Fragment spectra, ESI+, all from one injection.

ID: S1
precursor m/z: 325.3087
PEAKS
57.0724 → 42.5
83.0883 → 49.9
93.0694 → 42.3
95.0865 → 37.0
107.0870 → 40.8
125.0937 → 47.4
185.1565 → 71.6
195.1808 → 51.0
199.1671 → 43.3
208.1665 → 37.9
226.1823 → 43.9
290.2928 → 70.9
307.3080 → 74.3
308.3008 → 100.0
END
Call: Best ion formula, uncertain: C21H41O2+. A better scan would help confirm this. RT 250 s.

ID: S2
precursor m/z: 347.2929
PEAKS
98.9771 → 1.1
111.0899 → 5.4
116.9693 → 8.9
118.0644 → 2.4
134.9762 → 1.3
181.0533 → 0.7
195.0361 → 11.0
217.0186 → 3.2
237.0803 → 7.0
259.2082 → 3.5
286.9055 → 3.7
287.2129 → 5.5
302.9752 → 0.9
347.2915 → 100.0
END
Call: Best ion formula, uncertain: C21H40NaO2+. Another ion of the same compound would help confirm this. RT 251 s.

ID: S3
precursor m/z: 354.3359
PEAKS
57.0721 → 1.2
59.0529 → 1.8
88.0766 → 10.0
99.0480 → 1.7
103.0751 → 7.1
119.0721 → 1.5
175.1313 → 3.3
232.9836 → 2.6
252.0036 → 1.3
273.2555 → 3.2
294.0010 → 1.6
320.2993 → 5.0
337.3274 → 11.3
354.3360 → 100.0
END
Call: Best ion formula, uncertain: C22H44NO2+. A better scan would help confirm this. RT 251 s.

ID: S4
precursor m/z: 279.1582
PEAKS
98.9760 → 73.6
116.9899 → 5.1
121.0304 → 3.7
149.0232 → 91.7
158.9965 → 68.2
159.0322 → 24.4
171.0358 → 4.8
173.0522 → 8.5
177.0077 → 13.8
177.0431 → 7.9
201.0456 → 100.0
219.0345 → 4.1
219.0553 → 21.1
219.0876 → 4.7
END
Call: Probably not a sample metabolite as such: calcium adduct ion, CaC10H27N2O4+. RT 253 s.

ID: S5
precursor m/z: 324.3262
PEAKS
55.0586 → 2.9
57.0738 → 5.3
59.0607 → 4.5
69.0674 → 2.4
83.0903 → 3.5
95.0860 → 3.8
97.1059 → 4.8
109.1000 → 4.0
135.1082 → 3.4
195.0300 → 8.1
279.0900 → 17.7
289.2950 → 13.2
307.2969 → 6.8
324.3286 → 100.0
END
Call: Best ion formula, uncertain: C21H42NO+. A better scan would help confirm this. RT 253 s.

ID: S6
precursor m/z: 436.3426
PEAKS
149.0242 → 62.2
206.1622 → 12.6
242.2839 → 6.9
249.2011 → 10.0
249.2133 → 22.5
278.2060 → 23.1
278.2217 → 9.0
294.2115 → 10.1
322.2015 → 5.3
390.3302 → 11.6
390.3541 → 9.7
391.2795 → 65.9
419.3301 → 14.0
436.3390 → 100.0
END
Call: Ion formula C26H46NO4+; adduct and structure open. A better scan would help confirm this. RT 254 s.

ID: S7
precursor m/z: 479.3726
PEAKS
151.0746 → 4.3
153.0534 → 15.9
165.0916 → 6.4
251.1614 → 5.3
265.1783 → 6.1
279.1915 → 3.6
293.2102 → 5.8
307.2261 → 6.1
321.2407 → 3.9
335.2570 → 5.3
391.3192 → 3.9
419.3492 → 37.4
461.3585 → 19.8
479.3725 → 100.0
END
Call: Ion C29H51O5+, likely [M+H]+ of C29H50O5; structure open. RT 254 s.
Fragment ions: 479.3725 C29H51O5+ (precursor) | 419.3492 C27H47O3+ (loss of C2H4O2) | 391.3192 C25H43O3+ (loss of C4H8O2) | 335.2570 C21H35O3+ (loss of C8H16O2) | 321.2407 C20H33O3+ (loss of C9H18O2) | 307.2261 C19H31O3+ (loss of C10H20O2) | 293.2102 C18H29O3+ (loss of C11H22O2) | 265.1783 C16H25O3+ | 165.0916 C10H13O2+ | 151.0746 C9H11O2+

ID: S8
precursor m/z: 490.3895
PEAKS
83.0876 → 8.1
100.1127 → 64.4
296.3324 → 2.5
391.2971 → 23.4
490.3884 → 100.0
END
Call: Ion C30H52NO4+, likely [M+H]+ of C30H51NO4; structure open. Class: Steroids and steroid derivatives. RT 254 s.
Fragment ions: 490.3884 C30H52NO4+ (precursor) | 391.2971 C28H39O+ (loss of C2H13NO3) | 100.1127 C6H14N+

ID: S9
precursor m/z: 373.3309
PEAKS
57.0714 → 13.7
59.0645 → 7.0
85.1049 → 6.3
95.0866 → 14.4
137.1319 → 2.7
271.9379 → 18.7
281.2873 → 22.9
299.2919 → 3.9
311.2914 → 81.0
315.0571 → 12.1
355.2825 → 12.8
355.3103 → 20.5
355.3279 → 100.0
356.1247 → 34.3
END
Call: Best ion formula, uncertain: C22H45O4+. A better scan would help confirm this. Some main peaks are unassigned, so the spectrum may be mixed. RT 255 s.

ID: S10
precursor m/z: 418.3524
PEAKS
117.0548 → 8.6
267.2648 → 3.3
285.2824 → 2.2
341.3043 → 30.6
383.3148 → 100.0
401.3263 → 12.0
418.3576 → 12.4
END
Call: Ion C23H48NO5+, likely [M+NH4]+ of C23H44O5; structure open. RT 255 s.
Fragment ions: 418.3576 C23H48NO5+ (precursor) | 401.3263 C23H45O5+ (loss of NH3) | 383.3148 C23H43O4+ (loss of H2O + NH3) | 341.3043 C21H41O3+ (loss of C2H7NO2) | 117.0548 C5H9O3+

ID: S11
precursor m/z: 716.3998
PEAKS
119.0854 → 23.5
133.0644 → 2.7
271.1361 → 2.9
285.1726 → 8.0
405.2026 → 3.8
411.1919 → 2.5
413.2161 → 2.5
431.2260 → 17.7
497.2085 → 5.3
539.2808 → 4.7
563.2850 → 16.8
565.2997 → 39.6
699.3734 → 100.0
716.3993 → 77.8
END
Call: Losses from the precursor: NH3 to 699.3734. Fragments with one fitting formula: 119.0854 C9H11+. No confident formula. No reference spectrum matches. RT 257 s.

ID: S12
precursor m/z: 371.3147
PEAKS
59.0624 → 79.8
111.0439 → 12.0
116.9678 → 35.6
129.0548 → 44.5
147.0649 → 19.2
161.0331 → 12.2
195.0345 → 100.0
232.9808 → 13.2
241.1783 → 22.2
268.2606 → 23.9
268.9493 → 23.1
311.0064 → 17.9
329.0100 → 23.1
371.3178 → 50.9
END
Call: Ion formula C22H43O4+; adduct and structure open. A better scan would help confirm this. RT 260 s.

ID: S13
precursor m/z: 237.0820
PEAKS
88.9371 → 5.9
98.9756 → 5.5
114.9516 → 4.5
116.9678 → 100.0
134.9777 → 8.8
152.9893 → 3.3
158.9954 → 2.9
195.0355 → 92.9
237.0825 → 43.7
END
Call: Probably not a sample metabolite as such: calcium adduct ion, CaC8H21O3S+. RT 263 s.

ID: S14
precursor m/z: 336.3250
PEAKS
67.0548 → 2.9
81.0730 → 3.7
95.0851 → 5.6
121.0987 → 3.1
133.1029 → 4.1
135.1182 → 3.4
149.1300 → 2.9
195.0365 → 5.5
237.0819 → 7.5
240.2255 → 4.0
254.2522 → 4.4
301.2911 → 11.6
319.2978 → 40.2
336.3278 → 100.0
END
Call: Best ion formula, uncertain: C22H42NO+. RT 264 s.
Fragment ions: 336.3278 C22H42NO+ (precursor) | 319.2978 C22H39O+ (loss of NH3) | 301.2911 C22H37+ (loss of H2O + NH3) | 95.0851 C7H11+ | 67.0548 C5H7+

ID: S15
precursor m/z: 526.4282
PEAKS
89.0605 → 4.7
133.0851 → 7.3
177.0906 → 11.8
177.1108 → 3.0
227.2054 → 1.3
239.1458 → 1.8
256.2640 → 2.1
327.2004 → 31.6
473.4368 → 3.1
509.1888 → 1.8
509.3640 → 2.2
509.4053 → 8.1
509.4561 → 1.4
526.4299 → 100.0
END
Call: Ion C27H60NO8+, likely [M+NH4]+ of C27H56O8; structure open. A better scan would help confirm this. RT 265 s.
Ranked candidates for C27H56O8 [M+NH4]+: CCCCCCCCCCCCCOCCOCCOCCOCCOCCOCCOCCO, p=6% | CCCCCCCCCCCC(C)OCCOCCOCCOCCOCCOCCOCCO (in silico), p=4% | other, p=90%
Fragment ions: 526.4299 C27H60NO8+ (precursor) | 509.4053 C27H57O8+ (loss of NH3) | 327.2004 C14H31O8+ (loss of C13H29N) | 256.2640 C16H34NO+ | 177.0906 C11H13O2+

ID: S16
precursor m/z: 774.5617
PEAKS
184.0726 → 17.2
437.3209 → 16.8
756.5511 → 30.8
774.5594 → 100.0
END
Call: A weak lead: PS O-36:2, C42H80NO9P, [M+H]+. RT 272 s.
Fragment ions: 774.5594 C42H81NO9P+ (precursor) | 756.5511 C42H79NO8P+ (loss of H2O) | 437.3209 C26H46O3P+ | 184.0726 C5H15NO4P+

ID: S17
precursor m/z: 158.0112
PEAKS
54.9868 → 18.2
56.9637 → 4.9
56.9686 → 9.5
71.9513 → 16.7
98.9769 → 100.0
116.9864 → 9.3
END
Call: Reads as inorganic or metal-containing ion. RT 273 s.

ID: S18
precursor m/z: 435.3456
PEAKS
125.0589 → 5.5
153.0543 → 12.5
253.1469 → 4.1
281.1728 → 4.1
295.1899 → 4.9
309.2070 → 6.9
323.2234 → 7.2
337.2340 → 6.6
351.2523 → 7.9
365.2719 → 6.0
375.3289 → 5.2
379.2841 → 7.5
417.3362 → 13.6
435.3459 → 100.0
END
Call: Ion C27H47O4+, likely [M+H]+ of C27H46O4; structure open. RT 276 s.
Fragment ions: 435.3459 C27H47O4+ (precursor) | 417.3362 C27H45O3+ (loss of H2O) | 379.2841 C23H39O4+ (loss of C4H8) | 375.3289 C25H43O2+ (loss of C2H4O2) | 351.2523 C21H35O4+ (loss of C6H12) | 323.2234 C19H31O4+ (loss of C8H16) | 309.2070 C18H29O4+ (loss of C9H18) | 295.1899 C17H27O4+ (loss of C10H20) | 281.1728 C16H25O4+ (loss of C11H22) | 153.0543 C8H9O3+ | 125.0589 C7H9O2+

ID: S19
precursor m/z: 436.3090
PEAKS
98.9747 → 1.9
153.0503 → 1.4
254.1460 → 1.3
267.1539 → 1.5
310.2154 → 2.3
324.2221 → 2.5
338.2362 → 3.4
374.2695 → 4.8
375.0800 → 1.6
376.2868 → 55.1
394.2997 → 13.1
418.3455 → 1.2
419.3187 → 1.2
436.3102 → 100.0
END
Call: Losses from the precursor: C2H2O to 394.2997, C2H4O2 to 376.2868. No confident formula. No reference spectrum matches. RT 276 s.

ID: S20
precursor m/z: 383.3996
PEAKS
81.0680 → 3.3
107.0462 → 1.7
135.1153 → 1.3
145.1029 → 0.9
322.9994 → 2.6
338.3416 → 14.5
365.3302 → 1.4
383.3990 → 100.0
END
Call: Best ion formula, uncertain: C24H51N2O+. A better scan would help confirm this. RT 279 s.
Ranked candidates for C24H50N2O [M+H]+: N-[3-(dimethylamino)propyl]nonadecanamide, CCCCCCCCCCCCCCCCCCC(=O)NCCCN(C)C, p=14% | N-[2-(dimethylamino)ethyl]icosanamide, CCCCCCCCCCCCCCCCCCCC(=O)NCCN(C)C, p=3% | other, p=83%
Fragment ions: 383.3990 C24H51N2O+ (precursor) | 338.3416 C22H44NO+ (loss of C2H7N)

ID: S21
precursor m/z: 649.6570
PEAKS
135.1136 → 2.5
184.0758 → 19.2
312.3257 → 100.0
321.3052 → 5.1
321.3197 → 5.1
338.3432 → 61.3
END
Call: Best ion formula, uncertain: C42H85N2O2+. RT 279 s.
Fragment ions: 338.3432 C22H44NO+ | 312.3257 C20H42NO+

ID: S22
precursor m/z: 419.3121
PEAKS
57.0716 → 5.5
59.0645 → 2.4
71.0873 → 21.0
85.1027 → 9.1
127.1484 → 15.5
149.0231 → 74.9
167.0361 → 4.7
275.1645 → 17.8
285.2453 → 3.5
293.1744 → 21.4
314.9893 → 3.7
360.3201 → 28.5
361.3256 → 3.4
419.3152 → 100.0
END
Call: Ion C26H43O4+, likely [M+H]+ of C26H42O4; structure open. A better scan would help confirm this. RT 283 s.
Ranked candidates for C26H42O4 [M+H]+: Diisononyl phthalate, CC(C)CCCCCCOC(=O)c1ccccc1C(=O)OCCCCCCC(C)C, p=30% | Bis(3,5,5-trimethylhexyl) phthalate, CC(CCOC(=O)c1ccccc1C(=O)OCCC(C)CC(C)(C)C)CC(C)(C)C, p=6% | Dinonyl phthalate, CCCCCCCCCOC(=O)c1ccccc1C(=O)OCCCCCCCCC, p=4% | other, p=60%
Fragment ions: 419.3152 C26H43O4+ (precursor) | 293.1744 C17H25O4+ (loss of C9H18) | 275.1645 C17H23O3+ (loss of C9H20O) | 149.0231 C8H5O3+ | 127.1484 C9H19+

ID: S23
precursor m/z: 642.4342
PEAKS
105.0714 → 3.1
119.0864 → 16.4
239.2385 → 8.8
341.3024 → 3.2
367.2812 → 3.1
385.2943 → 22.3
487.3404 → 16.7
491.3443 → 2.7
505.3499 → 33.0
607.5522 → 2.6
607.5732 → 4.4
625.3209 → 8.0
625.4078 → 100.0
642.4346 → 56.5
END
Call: Losses from the precursor: NH3 to 625.4078. Fragments with one fitting formula: 119.0864 C9H11+. No confident formula. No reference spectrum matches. RT 284 s.

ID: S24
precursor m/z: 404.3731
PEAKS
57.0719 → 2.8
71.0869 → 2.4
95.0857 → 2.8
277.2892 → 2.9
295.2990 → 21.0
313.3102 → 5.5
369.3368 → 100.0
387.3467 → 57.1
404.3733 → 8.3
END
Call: A weak lead: MG 20:0, C23H46O4, [M+NH4]+. RT 286 s.
Fragment ions: 404.3733 C23H50NO4+ (precursor) | 387.3467 C23H47O4+ (loss of NH3) | 369.3368 C23H45O3+ (loss of H2O + NH3) | 313.3102 C20H41O2+ (loss of C3H9NO2) | 295.2990 C20H39O+ (loss of C3H11NO3)

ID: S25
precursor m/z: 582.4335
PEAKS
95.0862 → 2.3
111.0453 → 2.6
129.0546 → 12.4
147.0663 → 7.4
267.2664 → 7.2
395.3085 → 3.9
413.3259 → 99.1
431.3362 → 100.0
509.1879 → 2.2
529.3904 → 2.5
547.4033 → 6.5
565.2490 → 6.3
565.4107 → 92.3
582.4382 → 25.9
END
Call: Best ion formula, uncertain: C33H60NO7+. RT 289 s.
Fragment ions: 582.4382 C33H60NO7+ (precursor) | 565.4107 C33H57O7+ (loss of NH3) | 547.4033 C33H55O6+ (loss of H2O + NH3) | 431.3362 C24H47O6+ (loss of C9H13NO) | 413.3259 C24H45O5+ (loss of C9H15NO2) | 267.2664 C18H35O+ | 147.0663 C6H11O4+ | 129.0546 C6H9O3+

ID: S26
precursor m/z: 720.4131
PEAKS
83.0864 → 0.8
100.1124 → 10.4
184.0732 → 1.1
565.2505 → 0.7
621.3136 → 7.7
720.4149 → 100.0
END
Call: Fragments with one fitting formula: 100.1124 C6H14N+, 83.0864 C6H11+. Formula candidates: C35H62NO14+ (score 0.13, explains 100%). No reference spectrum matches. RT 290 s.

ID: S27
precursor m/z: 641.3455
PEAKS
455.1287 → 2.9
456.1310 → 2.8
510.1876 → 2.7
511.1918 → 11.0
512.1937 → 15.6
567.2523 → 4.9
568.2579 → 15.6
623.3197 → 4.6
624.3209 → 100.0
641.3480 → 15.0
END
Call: Losses from the precursor: NH3 to 624.3209. No confident formula. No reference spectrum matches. RT 291 s.

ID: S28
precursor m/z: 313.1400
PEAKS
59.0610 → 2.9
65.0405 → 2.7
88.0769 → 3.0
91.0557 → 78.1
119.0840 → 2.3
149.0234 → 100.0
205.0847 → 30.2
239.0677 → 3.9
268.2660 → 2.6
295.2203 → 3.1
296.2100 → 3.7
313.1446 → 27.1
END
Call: Best ion formula, uncertain: C14H21N2O6+. The call may need more than this one scan. RT 301 s.
Fragment ions: 205.0847 C12H13O3+ (loss of C2H8N2O3) | 149.0234 C8H5O3+ (loss of C6H16N2O3)

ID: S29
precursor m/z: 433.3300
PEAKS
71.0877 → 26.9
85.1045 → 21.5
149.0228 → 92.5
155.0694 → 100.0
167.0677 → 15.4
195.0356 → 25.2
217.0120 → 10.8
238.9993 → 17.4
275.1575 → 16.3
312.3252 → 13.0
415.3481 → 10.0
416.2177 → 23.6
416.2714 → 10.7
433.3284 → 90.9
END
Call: Ion C27H45O4+, likely [M+H]+ of C27H44O4; structure open. A better scan would help confirm this. RT 304 s.
Ranked candidates for C27H44O4 [M+H]+: 2-O-decyl 1-O-nonyl benzene-1,2-dicarboxylate, CCCCCCCCCCOC(=O)c1ccccc1C(=O)OCCCCCCCCC, p=6% | C=CC(C)(C)OC(=O)C(C)C1CCC2C3C(O)CC4CC(O)CCC4(C)C3CCC12C, p=4% | other, p=90%
Fragment ions: 433.3284 C27H45O4+ (precursor) | 155.0694 C8H11O3+ | 149.0228 C8H5O3+

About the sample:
Sample origin: Homo sapiens
Study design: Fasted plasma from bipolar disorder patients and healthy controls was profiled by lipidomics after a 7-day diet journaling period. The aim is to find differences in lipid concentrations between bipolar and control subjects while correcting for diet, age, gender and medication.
Material: fasted plasma
Method: positive mode QTOF
Clinical group: bipolar disorder (type I)
Dataset: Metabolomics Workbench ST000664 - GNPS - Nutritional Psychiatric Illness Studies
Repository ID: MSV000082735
